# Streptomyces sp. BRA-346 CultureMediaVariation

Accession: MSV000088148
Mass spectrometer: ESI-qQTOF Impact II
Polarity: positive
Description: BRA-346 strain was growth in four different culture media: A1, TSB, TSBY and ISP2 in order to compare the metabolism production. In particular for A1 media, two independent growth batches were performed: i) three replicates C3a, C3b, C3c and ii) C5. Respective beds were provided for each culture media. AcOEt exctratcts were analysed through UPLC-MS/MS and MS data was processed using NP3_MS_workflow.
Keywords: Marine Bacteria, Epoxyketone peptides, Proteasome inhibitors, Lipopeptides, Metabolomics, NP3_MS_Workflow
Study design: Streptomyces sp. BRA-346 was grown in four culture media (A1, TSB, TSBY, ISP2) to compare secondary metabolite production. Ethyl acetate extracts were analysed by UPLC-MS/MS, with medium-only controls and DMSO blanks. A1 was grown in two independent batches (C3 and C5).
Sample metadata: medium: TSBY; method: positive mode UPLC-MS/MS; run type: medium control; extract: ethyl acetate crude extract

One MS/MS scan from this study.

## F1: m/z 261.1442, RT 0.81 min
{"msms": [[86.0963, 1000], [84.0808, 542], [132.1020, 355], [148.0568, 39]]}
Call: C11H21N2O5+; most likely C11H20N2O5 as [M+H]+. No structure assigned. Class: Carboxylic acids and derivatives.
Fragment ions: m/z 132.1020 C6H14NO2+; m/z 86.0963 C5H12N+; m/z 84.0808 C5H10N+
Ranked candidates for C11H20N2O5 [M+H]+: gamma-Glutamylleucine, CC(C)CC(NC(=O)CCC(N)C(=O)O)C(=O)O: 11%; Leu-Glu, CC(C)CC(N)C(=O)NC(CCC(=O)O)C(=O)O: 5%; gamma-Glu-Ile, CCC(C)C(NC(=O)CCC(N)C(=O)O)C(=O)O: 3%; none of these: 81%
